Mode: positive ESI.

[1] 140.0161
56.9653 86, 70.0654 55, 71.0494 25, 80.9452 25, 93.0701 27, 95.0491 36, 96.0444 437 "C5H6NO+", 98.0600 166,
98.9842 25, 108.0444 44 "C6H6NO+", 111.9684 40, 112.0215 111 "C5H6NS+", 116.9659 172, 140.0164 1000 "C6H6NOS+ (precursor)"
Identity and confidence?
Ion formula probably C6H6NOS+. Eluted at 0.5 min.
Candidates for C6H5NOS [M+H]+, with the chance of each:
- 0.06 O-pyridin-3-yl methanethioate, S=COc1cccnc1
- 0.04 O-pyridin-2-yl methanethioate, S=COc1ccccn1
- 0.90 none of these

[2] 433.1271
86.0965 127 "C5H12N+", 110.0601 176 "C6H8NO+", 132.1020 180 "C6H14NO2+", 134.0602 119 "C8H8NO+", 135.0679 263 "C8H9NO+•", 140.0164 1000 "C6H6NOS+", 153.0786 161 "C8H11NO2+•", 154.0321 133 "C7H8NOS+",
182.0270 919 "C8H8NO2S+", 184.0428 155 "C8H10NO2S+", 203.1392 193 "C9H19N2O3+", 208.0428 356 "C10H10NO2S+", 349.0855 491 "C16H17N2O5S+", 379.0961 334 "C17H19N2O6S+"
What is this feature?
Ion C17H25N2O9S+, likely [M+H]+ of C17H24N2O9S; structure open. Eluted at 0.5 min.
Candidates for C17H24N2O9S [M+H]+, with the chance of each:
- 0.11 CC(=O)Nc1ccc(O)c(SCC(NCC(=O)C(O)C(O)C(O)CO)C(=O)O)c1 (in silico)
- 0.89 none of these

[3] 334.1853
60.0812 185 "C3H10N+", 67.0546 48 "C5H7+", 85.0285 870 "C4H5O2+", 109.0648 106 "C7H9O+", 113.0597 117 "C6H9O2+", 131.0703 51 "C6H11O3+", 137.0597 613 "C8H9O2+", 144.1019 67 "C7H14NO2+",
145.0495 91 "C6H9O4+", 155.0703 112 "C8H11O3+", 173.0809 107 "C8H13O4+", 239.0914 71 "C12H15O5+", 257.1019 96 "C12H17O6+", 334.1858 1000 "C15H28NO7+ (precursor)"
Which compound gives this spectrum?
A weak lead: CAR 8:1;O3, C15H27NO7, [M+H]+. Eluted at 0.6 min.

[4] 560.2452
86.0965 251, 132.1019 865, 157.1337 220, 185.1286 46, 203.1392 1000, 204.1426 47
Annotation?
Tentative formulas, best first: C24H38N3O12+ (88% of fragment height). Top candidate: [M+H]+ of C24H37N3O12. Under C24H38N3O12+: assigned ions: 203.1392 C9H19N2O3+, 185.1286 C9H17N2O2+, 157.1337 C8H17N2O+, 132.1019 C6H14NO2+, 86.0965 C5H12N+. Eluted at 0.6 min.

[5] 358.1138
70.0655 88 "C4H8N+", 84.0809 53 "C5H10N+", 85.0285 47 "C4H5O2+", 86.0965 48 "C5H12N+", 108.0444 312 "C6H6NO+", 120.0444 180 "C7H6NO+", 129.1022 124, 140.0707 62 "C7H10NO2+",
182.0813 1000 "C9H12NO3+", 183.0847 53, 195.0764 54
Best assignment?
Tentatively COc1cc(NC(C)=O)ccc1OC1OC(C(=O)O)C(O)C(O)C1O or a related isomer (C15H19NO9, [M+H]+). Likely class: Organooxygen compounds. Eluted at 0.6 min.
Candidates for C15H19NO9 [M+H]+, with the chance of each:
- 0.64 COc1cc(NC(C)=O)ccc1OC1OC(C(=O)O)C(O)C(O)C1O
- 0.03 COc1ccc(NC(C)=O)cc1OC1OC(C(=O)O)C(O)C(O)C1O (in silico)
- 0.33 none of these

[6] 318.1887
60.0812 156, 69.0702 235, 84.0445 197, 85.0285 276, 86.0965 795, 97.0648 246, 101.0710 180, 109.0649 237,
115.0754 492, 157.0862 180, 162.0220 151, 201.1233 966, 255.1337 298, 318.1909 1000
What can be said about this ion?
Small ions: 115.0754 C6H11O2+, 109.0649 C7H9O+, 101.0710 C4H9N2O+, 97.0648 C6H9O+, 86.0965 C5H12N+, 85.0285 C4H5O2+, 84.0445 C4H6NO+, 69.0702 C5H9+, 60.0812 C3H10N+. Possible markers: 86.0965 (leucine or isoleucine immonium), 85.0285 (the acylcarnitine marker), 84.0445 (glutamate or glutamine fragment). Eluted at 0.6 min.

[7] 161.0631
55.0547 775 "C4H7+", 59.0496 129 "C3H7O+", 61.0111 417 "C2H5S+", 72.0810 1000, 83.0492 291 "C5H7O+", 84.9598 122, 101.0597 572 "C5H9O2+", 113.9637 187,
115.0866 92, 116.0164 98, 118.0862 212, 131.9740 82, 137.9869 110, 138.9859 67
What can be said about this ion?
Composition C7H13O2S+; not identified further. This ion alone may not settle the call. Eluted at 0.6 min.

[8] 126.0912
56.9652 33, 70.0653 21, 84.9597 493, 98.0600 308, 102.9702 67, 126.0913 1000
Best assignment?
Composition C7H12NO+; not identified further. Possibly formed in the source. Eluted at 0.6 min.

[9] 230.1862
70.0654 45 "C4H8N+", 86.0965 416 "C5H12N+", 100.0756 61 "C5H10NO+", 107.0491 70 "C7H7O+", 116.0705 94 "C5H10NO2+", 125.1073 431 "C7H13N2+", 126.0913 937 "C7H12NO+", 143.1179 165 "C7H15N2O+",
185.1284 1000 "C9H17N2O2+", 186.1319 56
Best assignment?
Ion formula probably C11H24N3O2+. Eluted at 0.7 min.

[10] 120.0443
65.0389 200 "C5H5+", 92.0495 834 "C6H6N+", 111.0440 197, 120.0444 1000 "C7H6NO+ (precursor)"
Identity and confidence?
[M+H-H2O]+ of C7H7NO2, probably 2-Aminobenzoic acid, Nc1ccccc1C(=O)O. Eluted at 0.7 min.
Candidates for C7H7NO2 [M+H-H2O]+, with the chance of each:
- 0.77 2-Aminobenzoic acid, Nc1ccccc1C(=O)O
- 0.23 none of these

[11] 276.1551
60.0448 82 "C2H6NO+", 60.0812 121 "C3H10N+", 69.0702 78 "C5H9+", 81.0700 74 "C6H9+", 85.0285 1000 "C4H5O2+", 86.0965 169 "C5H12N+", 103.0389 85 "C4H7O3+", 115.0754 77 "C6H11O2+",
117.0658 78 "C4H9N2O2+", 132.1019 136 "C6H14NO2+", 145.0494 108 "C6H9O4+", 145.0608 83 "C5H9N2O3+", 189.1233 81 "C8H17N2O3+", 217.1068 100 "C10H17O5+"
Annotation?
Ion formula probably C11H22N3O5+. Eluted at 0.7 min.

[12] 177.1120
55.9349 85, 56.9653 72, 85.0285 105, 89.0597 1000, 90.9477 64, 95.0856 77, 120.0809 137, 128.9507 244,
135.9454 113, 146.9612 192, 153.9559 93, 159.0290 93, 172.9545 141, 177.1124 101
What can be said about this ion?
The ion at 89.0597 would be the monomer if this is a proton-bound dimer. Small ions: 120.0809 C8H10N+, 89.0597 C4H9O2+. Possible markers: 89.0597 (polyethylene glycol unit). Tentative formulas, best first: C8H17O4+ (35% of fragment height). Eluted at 0.7 min.

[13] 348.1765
60.0448 243 "C2H6NO+", 86.0965 183 "C5H12N+", 87.0553 67 "C3H7N2O+", 102.0549 128 "C4H8NO2+", 126.0549 368 "C6H8NO2+", 132.1019 161 "C6H14NO2+", 144.0655 112 "C6H10NO3+", 154.0499 385 "C7H8NO3+",
171.0764 314 "C7H11N2O3+", 172.0370 109 "C7H8O5+•", 189.0869 1000 "C7H13N2O4+", 197.1283 70 "C10H17N2O2+", 217.0821 677 "C8H13N2O5+", 243.1339 100 "C11H19N2O4+"
Annotation?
Tentatively Ser-Glu-Ile, CCC(C)C(NC(=O)C(CCC(=O)O)NC(=O)C(N)CO)C(=O)O or a related isomer (C14H25N3O7, [M+H]+). Likely class: Carboxylic acids and derivatives. Eluted at 0.8 min.
Candidates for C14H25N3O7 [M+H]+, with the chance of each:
- 0.24 Ser-Glu-Leu, CC(C)CC(NC(=O)C(CCC(=O)O)NC(=O)C(N)CO)C(=O)O
- 0.07 Ser-Glu-Ile, CCC(C)C(NC(=O)C(CCC(=O)O)NC(=O)C(N)CO)C(=O)O
- 0.69 none of these

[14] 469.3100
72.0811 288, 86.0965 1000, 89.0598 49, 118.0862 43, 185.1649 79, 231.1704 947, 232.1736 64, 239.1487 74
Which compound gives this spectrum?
Small ions: 86.0965 C5H12N+, 72.0811 C4H10N+. Possible markers: 86.0965 (leucine or isoleucine immonium). Tentative formulas, best first: C25H45N2O4S+ (91% of fragment height). Eluted at 0.8 min.

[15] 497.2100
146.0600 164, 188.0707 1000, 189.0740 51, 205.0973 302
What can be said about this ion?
Tentative formulas, best first: C27H33N2O5S+ (100% of fragment height). Top candidate: [M+H]+ of C27H32N2O5S. Under C27H33N2O5S+: fragments: 205.0973 C11H13N2O2+, 188.0707 C11H10NO2+, 146.0600 C9H8NO+. Eluted at 0.8 min.

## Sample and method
Sample origin: Homo sapiens
Mass spectrometer: Q Exactive
Study design: Human stool samples from people with inflammatory bowel disease were analysed by untargeted LC-MS/MS in positive mode. The set includes solvent blanks, washes, standard mixes and a QC.
Preparation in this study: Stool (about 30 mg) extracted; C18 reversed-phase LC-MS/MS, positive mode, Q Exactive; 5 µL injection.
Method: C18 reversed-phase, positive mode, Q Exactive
Clinical group: inflammatory bowel disease
Material: feces
Data set: SEED - Hyperbaric
Repository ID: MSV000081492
